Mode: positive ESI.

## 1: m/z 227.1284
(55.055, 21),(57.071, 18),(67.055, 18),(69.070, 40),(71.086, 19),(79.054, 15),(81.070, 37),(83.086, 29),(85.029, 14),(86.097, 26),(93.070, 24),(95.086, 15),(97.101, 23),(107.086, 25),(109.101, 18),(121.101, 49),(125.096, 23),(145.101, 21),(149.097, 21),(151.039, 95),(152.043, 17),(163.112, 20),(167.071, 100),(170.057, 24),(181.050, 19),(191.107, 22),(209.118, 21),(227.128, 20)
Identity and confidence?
Mass differences fit H2O to 209.118, 2 H2O to 191.107, CH2O2 + H2O to 163.112, C6H10O4 to 81.070. By mass alone: 163.112 C11H15O+, 149.097 C10H13O+, 125.096 C8H13O+, 121.101 C9H13+, 109.101 C8H13+, 107.086 C8H11+, 97.101 C7H13+, 95.086 C7H11+, 93.070 C7H9+, 86.097 C5H12N+, 85.029 C4H5O2+, 83.086 C6H11+, 81.070 C6H9+, 79.054 C6H7+, 71.086 C5H11+, 69.070 C5H9+, 67.055 C5H7+, 57.071 C4H9+, 55.055 C4H7+. Retention time: 0.3 min.

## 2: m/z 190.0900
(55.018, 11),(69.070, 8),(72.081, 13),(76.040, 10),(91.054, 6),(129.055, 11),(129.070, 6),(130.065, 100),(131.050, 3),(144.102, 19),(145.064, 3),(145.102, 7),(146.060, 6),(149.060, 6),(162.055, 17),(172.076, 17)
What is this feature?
By mass alone: 144.102 C7H14NO2+, 76.040 C2H6NO2+, 72.081 C4H10N+, 69.070 C5H9+, 55.018 C3H3O+. Retention time: 0.4 min.

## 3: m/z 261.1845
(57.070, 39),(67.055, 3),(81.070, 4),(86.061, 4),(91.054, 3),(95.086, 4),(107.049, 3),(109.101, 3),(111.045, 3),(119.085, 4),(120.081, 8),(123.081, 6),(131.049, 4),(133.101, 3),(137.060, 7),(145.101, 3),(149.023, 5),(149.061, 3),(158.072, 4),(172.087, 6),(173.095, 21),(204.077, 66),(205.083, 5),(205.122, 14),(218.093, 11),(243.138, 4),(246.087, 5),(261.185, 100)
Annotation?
Mass differences fit C4H8 to 205.122. By mass alone: 123.081 C8H11O+, 119.085 C9H11+, 109.101 C8H13+, 95.086 C7H11+, 81.070 C6H9+, 57.070 C4H9+. Retention time: 0.4 min.

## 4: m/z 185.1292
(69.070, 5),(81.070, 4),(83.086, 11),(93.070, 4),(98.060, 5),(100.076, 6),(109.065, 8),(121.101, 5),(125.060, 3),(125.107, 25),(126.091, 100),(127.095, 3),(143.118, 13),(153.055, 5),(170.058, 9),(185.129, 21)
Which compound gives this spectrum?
C9H17N2O2+; most likely C9H16N2O2 as [M+H]+. No structure assigned. (p = 0.81). Retention time: 0.4 min.
Structure candidates for C9H16N2O2 [M+H]+, most likely first: 0.36 N-[3-(2-oxopyrrolidin-1-yl)propyl]acetamide, CC(=O)NCCCN1CCCC1=O | 0.64 something else
Annotated peaks: 185.129 C9H17N2O2+ precursor | 143.118 C7H15N2O+ | 126.091 C7H12NO+ | 125.107 C7H13N2+ | 109.065 C7H9O+ | 100.076 C5H10NO+ | 98.060 C5H8NO+ | 93.070 C7H9+ | 83.086 C6H11+ | 69.070 C5H9+

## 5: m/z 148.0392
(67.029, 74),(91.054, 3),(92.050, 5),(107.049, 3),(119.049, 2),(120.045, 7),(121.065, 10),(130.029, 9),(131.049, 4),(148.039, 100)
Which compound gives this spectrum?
Composition C8H6NO2+; not identified further. Retention time: 0.4 min.

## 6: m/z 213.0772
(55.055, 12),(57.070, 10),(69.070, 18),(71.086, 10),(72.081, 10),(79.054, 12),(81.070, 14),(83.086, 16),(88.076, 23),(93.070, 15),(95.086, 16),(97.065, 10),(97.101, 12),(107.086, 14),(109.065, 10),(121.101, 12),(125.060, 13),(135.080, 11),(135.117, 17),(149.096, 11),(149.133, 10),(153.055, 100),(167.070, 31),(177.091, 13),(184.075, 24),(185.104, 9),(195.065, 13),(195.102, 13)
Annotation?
By mass alone: 153.055 C8H9O3+, 149.096 C10H13O+, 135.080 C9H11O+, 125.060 C7H9O2+, 121.101 C9H13+, 107.086 C8H11+, 97.101 C7H13+, 97.065 C6H9O+, 95.086 C7H11+, 93.070 C7H9+, 83.086 C6H11+, 81.070 C6H9+, 79.054 C6H7+, 72.081 C4H10N+, 71.086 C5H11+, 69.070 C5H9+, 57.070 C4H9+, 55.055 C4H7+. Retention time: 0.4 min.

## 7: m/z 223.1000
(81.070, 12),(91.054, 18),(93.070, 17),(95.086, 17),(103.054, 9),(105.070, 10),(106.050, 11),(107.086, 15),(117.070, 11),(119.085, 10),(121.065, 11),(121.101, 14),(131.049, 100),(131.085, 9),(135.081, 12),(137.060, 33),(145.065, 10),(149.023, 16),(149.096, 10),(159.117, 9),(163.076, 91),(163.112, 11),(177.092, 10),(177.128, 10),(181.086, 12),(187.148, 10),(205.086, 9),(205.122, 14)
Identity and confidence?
By mass alone: 159.117 C12H15+, 131.085 C10H11+, 121.101 C9H13+, 119.085 C9H11+, 117.070 C9H9+, 107.086 C8H11+, 105.070 C8H9+, 103.054 C8H7+, 95.086 C7H11+, 93.070 C7H9+, 91.054 C7H7+, 81.070 C6H9+. Retention time: 0.5 min.

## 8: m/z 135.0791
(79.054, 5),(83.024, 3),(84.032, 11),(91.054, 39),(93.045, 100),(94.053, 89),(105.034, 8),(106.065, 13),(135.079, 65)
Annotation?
By mass alone: 106.065 C7H8N+, 93.045 C5H5N2+, 91.054 C7H7+, 79.054 C6H7+. Retention time: 0.5 min.

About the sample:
Organism: Homo sapiens
Instrument: Q Exactive
Sample: material: urine; method: C18 positive ESI, Q Exactive; clinical group: healthy; extract: methanol
Project: Amerindians UrbanizationGradient
